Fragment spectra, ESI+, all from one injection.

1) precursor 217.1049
BIG PEAKS (above 40% of base peak): 99.044 [C5H7O2+ (loss of C3H11NaO3)], 217.105 [C8H18NaO5+ precursor]
MID-SIZE PEAKS (10-40%): 71.050 [C4H7O+ (loss of C4H11NaO4)]
SMALL PEAKS (below 10%): 55.935, 56.965, 72.081, 72.937, 81.034, 81.070, 83.049, 85.029 [C4H5O2+ (loss of C4H13NaO3)], 88.968, 90.948, 95.049 [C6H7O+ (loss of C2H11NaO4)], 97.029, 97.065 [C6H9O+ (loss of C2H9NaO4)], 100.047, 111.081, 113.964, 116.963, 127.076, 133.992, 144.995, 153.091, 158.974, 172.990, 181.086, 188.985, 194.943
What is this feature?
C8H18NaO5+; most likely C8H18O5 as [M+Na]+. No structure assigned. Estimated probability 0.77. Retention time: 0.5 min.

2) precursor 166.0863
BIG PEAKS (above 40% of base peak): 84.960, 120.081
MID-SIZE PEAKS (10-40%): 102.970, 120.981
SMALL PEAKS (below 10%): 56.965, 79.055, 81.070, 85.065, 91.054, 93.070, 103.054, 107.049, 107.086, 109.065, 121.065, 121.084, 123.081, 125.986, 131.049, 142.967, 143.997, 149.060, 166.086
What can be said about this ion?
Likely Phenylalanine, NC(Cc1ccccc1)C(=O)O (C9H11NO2, [M+H]+). Some main peaks are unassigned, so the spectrum may be mixed. Retention time: 0.6 min.

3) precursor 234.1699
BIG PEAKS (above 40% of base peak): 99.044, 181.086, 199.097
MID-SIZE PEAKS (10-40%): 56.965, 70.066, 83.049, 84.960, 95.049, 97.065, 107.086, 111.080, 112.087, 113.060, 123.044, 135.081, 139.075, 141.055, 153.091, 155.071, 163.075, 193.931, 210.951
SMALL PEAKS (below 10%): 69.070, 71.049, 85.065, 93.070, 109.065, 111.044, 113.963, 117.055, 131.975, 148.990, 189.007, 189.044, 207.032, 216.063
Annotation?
Ion formula probably C11H24NO4+. A better scan would help confirm this. Retention time: 0.6 min.

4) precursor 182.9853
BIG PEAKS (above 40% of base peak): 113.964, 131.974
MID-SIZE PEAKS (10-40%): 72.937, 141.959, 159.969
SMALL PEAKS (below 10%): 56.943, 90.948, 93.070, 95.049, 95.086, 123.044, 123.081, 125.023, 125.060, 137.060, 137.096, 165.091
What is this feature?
Likely iron adduct ion: FeC5H7N2O2+. A better scan would help confirm this. Estimated probability 0.92. Retention time: 0.6 min.

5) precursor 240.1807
BIG PEAKS (above 40% of base peak): 89.060 [C4H9O2+ (loss of C6H17NO3)], 195.123 [C8H19O5+ (loss of C2H7N)]
MID-SIZE PEAKS (10-40%): 133.086
SMALL PEAKS (below 10%): 95.085, 99.044, 107.070 [C4H11O3+ from *OCCOCCO], 151.097 [C6H15O4+ from *OCCOCCOCCO], 171.010, 177.113 [C8H17O4+ (loss of C2H9NO)], 179.068, 181.049, 196.126, 217.016, 217.039, 223.095
What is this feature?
Likely 3,6,9,12-Tetraoxatetradecan-1-ol, CCOCCOCCOCCOCCO (C10H22O5, [M+NH4]+). Estimated probability 0.72. Retention time: 0.6 min.
Ranked candidates for C10H22O5 [M+NH4]+: 3,6,9,12-Tetraoxatetradecan-1-ol, CCOCCOCCOCCOCCO: 72%; none of these: 28%

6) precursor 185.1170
BIG PEAKS (above 40% of base peak): 84.960
MID-SIZE PEAKS (10-40%): 55.018 [C3H3O+ (loss of C7H14O2)], 79.055 [C6H7+ (loss of C4H10O3)], 81.070 [C6H9+ (loss of C4H8O3)], 85.065 [C5H9O+ (loss of C5H8O2)], 93.070 [C7H9+ (loss of C3H8O3)], 95.086 [C7H11+ (loss of C3H6O3)], 97.065 [C6H9O+ (loss of C4H8O2)], 102.970, 107.086 [C8H11+ (loss of C2H6O3)], 109.065 [C7H9O+ (loss of C3H8O2)], 111.081 [C7H11O+ (loss of C3H6O2)], 113.096 [C7H13O+ (loss of C3H4O2)], 117.980, 121.065 [C8H9O+ (loss of C2H8O2)], 125.060 [C7H9O2+ (loss of C3H8O)], 125.096, 139.076 [C8H11O2+ (loss of C2H6O)], 143.997, 149.060, 149.096, 153.055, 155.107 [C9H15O2+ (loss of CH2O)], 162.008, 167.107 [C10H15O2+ (loss of H2O)]
SMALL PEAKS (below 10%): 71.050 [C4H7O+ (loss of C6H10O2)], 73.029 [C3H5O2+ (loss of C7H12O)], 85.029 [C4H5O2+ (loss of C6H12O)], 95.049 [C6H7O+ (loss of C4H10O2)], 116.972, 120.981, 121.101, 125.986, 141.055 [C7H9O3+ (loss of C3H8)], 167.071, 185.115 [C10H17O3+ precursor]
Identity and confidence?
C10H17O3+; most likely C10H16O3 as [M+H]+. No structure assigned. Estimated probability 0.84. Retention time: 0.6 min.

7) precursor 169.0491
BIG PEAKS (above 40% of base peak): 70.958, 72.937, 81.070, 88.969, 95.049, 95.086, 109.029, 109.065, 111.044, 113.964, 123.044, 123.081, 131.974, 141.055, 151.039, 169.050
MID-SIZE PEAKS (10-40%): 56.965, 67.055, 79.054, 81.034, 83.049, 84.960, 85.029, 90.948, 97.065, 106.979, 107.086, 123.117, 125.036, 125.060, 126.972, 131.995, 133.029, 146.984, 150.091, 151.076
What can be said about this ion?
Losses from the precursor: H2O to 151.039, CO to 141.055, CH2O2 to 123.044, C2H2O3 to 95.049. Small ions: 85.029 C4H5O2+, 81.070 C6H9+, 79.054 C6H7+, 67.055 C5H7+. Retention time: 0.5 min.

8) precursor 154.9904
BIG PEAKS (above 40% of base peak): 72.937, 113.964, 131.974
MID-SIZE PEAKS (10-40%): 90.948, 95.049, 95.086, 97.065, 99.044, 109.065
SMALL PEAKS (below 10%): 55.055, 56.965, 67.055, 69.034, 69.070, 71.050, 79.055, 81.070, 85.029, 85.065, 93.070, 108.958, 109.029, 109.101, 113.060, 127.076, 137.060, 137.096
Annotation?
Likely iron adduct ion: FeC4H7N2O+. Estimated probability 0.89. Retention time: 0.6 min.

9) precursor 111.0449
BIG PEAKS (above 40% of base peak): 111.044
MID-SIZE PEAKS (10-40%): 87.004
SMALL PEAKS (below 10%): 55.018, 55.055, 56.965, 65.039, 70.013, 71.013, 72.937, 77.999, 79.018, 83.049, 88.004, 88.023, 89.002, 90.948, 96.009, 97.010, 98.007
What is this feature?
Ion formula C6H7O2+; adduct and structure open. A better scan would help confirm this. Retention time: 0.6 min.

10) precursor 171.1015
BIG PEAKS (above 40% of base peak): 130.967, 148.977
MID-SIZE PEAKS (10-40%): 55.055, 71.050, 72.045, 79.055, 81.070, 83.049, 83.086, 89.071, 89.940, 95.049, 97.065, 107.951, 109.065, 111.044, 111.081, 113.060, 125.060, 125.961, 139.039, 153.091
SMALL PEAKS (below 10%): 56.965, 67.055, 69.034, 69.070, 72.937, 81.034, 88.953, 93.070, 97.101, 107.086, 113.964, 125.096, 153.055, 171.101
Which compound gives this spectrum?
C9H15O3+; most likely C9H14O3 as [M+H]+. No structure assigned. Retention time: 0.5 min.

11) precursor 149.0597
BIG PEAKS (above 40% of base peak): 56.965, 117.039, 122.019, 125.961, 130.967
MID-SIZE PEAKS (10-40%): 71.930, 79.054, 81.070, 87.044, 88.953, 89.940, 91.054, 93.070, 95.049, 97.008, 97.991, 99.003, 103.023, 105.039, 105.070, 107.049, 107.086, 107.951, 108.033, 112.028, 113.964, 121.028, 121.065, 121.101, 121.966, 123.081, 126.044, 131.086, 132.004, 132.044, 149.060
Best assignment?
Ion formula probably C9H9O2+. Some main peaks are unassigned, so the spectrum may be mixed. Retention time: 0.6 min.

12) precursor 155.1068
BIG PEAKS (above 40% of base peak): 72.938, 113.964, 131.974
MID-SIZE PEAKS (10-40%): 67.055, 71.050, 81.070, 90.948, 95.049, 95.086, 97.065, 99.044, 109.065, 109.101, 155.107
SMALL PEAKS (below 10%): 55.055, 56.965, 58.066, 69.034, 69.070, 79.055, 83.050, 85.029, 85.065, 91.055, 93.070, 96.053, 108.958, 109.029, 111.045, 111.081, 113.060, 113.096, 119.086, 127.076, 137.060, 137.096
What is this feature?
C9H15O2+; most likely C9H14O2 as [M+H]+. No structure assigned. Some main peaks are unassigned, so the spectrum may be mixed. Retention time: 0.6 min.

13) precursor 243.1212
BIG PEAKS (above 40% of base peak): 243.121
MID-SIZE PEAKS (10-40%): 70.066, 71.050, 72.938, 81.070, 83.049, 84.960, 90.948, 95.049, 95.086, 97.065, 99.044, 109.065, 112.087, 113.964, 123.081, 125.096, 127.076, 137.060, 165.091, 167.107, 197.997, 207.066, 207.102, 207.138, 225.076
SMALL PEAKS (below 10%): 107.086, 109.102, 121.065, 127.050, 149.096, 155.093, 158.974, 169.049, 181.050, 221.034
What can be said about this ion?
Small ions: 109.102 C8H13+, 107.086 C8H11+, 95.086 C7H11+, 81.070 C6H9+, 71.050 C4H7O+, 70.066 C4H8N+. Often a marker: 70.066 (proline immonium); isomers are possible. Retention time: 0.6 min.

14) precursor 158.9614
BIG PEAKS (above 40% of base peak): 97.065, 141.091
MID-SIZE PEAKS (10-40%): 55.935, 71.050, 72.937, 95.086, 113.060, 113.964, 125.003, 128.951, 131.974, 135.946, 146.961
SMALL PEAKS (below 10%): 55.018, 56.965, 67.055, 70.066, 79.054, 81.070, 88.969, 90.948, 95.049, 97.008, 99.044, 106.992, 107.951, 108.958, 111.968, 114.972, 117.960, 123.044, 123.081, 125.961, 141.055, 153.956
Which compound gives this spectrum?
Likely iron adduct ion: FeC3H5NO3+. A better scan would help confirm this. Estimated probability 0.95. Retention time: 0.6 min.

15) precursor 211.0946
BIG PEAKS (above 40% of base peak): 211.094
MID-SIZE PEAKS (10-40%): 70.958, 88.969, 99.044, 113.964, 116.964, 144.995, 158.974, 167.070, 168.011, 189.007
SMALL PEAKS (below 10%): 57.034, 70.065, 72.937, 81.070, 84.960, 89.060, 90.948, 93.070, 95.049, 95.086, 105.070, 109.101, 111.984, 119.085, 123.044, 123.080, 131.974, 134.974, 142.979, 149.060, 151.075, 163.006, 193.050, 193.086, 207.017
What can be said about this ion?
Small ions: 119.085 C9H11+, 109.101 C8H13+, 95.086 C7H11+, 93.070 C7H9+, 89.060 C4H9O2+, 81.070 C6H9+, 70.065 C4H8N+, 57.034 C3H5O+. Often a marker: 89.060 (polyethylene glycol unit), 70.065 (proline immonium); isomers are possible. Retention time: 0.6 min.

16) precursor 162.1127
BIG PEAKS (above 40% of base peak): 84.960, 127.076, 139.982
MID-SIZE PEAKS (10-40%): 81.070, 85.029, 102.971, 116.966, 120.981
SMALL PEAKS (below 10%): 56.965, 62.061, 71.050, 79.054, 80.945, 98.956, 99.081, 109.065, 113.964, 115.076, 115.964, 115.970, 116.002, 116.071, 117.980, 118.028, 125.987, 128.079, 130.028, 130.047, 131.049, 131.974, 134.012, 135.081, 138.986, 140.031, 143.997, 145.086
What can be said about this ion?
C7H16NO3+; most likely C7H12O3 as [M+NH4]+. No structure assigned. Some main peaks are unassigned, so the spectrum may be mixed. Retention time: 0.6 min.

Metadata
Source: Homo sapiens
Acquired on: Q Exactive
Study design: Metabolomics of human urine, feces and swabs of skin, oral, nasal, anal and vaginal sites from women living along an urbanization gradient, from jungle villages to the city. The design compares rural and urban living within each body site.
Method: C18 positive ESI, Q Exactive
Clinical group: healthy
Material: arm skin
Extract: ethanol-water (9:1)
Study: Amerindians UrbanizationGradient
MassIVE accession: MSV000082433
